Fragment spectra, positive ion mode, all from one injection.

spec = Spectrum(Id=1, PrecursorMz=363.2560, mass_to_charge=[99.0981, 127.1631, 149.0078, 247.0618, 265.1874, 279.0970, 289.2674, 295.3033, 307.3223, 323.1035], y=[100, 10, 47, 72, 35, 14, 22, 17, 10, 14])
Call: Best ion formula, uncertain: C22H35O4+. A better scan would help confirm this. Some main peaks are unassigned, so the spectrum may be mixed. Retention 65 s.

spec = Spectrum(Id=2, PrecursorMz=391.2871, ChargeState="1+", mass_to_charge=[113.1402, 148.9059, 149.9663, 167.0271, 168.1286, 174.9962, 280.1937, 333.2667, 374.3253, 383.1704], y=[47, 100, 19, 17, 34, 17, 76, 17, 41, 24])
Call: Best ion formula, uncertain: C24H39O4+. A better scan would help confirm this. Some main peaks are unassigned, so the spectrum may be mixed. Retention 73 s.

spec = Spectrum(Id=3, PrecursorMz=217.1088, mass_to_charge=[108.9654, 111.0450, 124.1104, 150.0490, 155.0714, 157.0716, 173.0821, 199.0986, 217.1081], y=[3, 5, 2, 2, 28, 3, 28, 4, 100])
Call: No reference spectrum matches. Candidate ion formulas, none certain: C10H17O5+ (score 0.62, explains 60%). Top candidate: [M+H]+ of C10H16O5. If C10H17O5+: peaks explained: 199.0986 C10H15O4+, 173.0821 C8H13O4+, 155.0714 C8H11O3+, 111.0450 C6H7O2+. Losses from the precursor: H2O to 199.0986. Retention 63 s.

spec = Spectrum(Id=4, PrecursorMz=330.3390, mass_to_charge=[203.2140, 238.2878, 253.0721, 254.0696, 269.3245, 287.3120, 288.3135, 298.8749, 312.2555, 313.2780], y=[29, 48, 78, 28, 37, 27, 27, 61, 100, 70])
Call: Best ion formula, uncertain: C20H44NO2+. A better scan would help confirm this. Some main peaks are unassigned, so the spectrum may be mixed. Retention 68 s.

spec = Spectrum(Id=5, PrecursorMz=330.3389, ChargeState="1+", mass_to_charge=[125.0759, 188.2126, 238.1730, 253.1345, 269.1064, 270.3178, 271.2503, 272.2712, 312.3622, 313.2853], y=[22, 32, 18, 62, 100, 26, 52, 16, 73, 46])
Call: The ion is C20H44NO2+. A better scan would help confirm this. Some main peaks are unassigned, so the spectrum may be mixed. Retention 101 s.

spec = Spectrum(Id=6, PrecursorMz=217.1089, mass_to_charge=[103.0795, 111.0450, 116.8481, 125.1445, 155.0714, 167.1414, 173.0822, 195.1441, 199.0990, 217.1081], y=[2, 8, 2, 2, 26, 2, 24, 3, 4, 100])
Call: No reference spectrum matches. No formula scored well. Losses from the precursor: H2O to 199.0990. By mass alone: 173.0822 C8H13O4+, 155.0714 C8H11O3+, 111.0450 C6H7O2+. Retention 106 s.

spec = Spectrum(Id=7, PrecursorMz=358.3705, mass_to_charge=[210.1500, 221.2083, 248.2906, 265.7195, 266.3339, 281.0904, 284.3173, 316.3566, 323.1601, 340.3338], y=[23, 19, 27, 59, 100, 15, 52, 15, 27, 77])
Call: The ion is C22H48NO2+. A better scan would help confirm this. Some main peaks are unassigned, so the spectrum may be mixed. Retention 58 s.

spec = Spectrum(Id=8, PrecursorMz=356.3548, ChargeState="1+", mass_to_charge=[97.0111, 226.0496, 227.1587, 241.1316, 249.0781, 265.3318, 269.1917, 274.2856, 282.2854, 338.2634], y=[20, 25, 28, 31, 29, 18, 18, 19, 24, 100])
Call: Best ion formula, uncertain: C22H46NO2+. A better scan would help confirm this. Some main peaks are unassigned, so the spectrum may be mixed. Retention 88 s.

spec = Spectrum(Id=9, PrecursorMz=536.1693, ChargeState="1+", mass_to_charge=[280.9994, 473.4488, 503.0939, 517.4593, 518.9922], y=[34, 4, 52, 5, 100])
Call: Likely siloxane background ion. A better scan would help confirm this. Retention 118 s.

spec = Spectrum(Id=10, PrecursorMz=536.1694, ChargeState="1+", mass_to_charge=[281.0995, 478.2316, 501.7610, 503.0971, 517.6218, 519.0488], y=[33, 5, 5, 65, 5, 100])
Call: Likely siloxane background ion. A better scan would help confirm this. Retention 95 s.

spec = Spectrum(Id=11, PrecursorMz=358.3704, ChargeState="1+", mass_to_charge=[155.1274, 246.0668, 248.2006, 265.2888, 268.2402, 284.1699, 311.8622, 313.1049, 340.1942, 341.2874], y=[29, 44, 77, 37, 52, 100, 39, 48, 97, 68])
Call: Best ion formula, uncertain: C22H48NO2+. A better scan would help confirm this. Some main peaks are unassigned, so the spectrum may be mixed. Retention 113 s.

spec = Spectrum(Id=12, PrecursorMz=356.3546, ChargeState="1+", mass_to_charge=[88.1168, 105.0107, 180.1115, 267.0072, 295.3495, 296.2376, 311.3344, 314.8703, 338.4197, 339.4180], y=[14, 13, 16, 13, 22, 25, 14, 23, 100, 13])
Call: Best ion formula, uncertain: C22H46NO2+. Some main peaks are unassigned, so the spectrum may be mixed. Retention 120 s.

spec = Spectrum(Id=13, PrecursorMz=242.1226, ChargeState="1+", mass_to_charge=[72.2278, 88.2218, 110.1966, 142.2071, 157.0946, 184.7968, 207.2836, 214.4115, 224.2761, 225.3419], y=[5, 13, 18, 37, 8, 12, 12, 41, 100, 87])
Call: Best ion formula, uncertain: C12H20NO2S+. A better scan would help confirm this. Some main peaks are unassigned, so the spectrum may be mixed. Retention 113 s.

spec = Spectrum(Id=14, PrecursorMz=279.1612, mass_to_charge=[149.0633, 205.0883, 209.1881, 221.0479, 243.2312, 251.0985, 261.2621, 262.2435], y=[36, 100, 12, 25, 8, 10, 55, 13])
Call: Best ion formula, uncertain: C16H23O4+. A better scan would help confirm this. Some main peaks are unassigned, so the spectrum may be mixed. Retention 75 s.

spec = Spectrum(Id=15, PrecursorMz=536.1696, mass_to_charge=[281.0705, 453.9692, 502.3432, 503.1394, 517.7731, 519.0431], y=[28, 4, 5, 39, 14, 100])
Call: Likely siloxane background ion. A better scan would help confirm this. Retention 54 s.

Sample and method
Organism or sample type: Homo sapiens
Mass spectrometer: LTQ Orbitrap Velos
Preparation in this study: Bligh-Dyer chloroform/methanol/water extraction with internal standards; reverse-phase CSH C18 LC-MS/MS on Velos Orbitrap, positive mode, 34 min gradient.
Sample metadata: treatment: viral protein M plasmid; time: 48 h; material: cells; strain: HEK293T
Project: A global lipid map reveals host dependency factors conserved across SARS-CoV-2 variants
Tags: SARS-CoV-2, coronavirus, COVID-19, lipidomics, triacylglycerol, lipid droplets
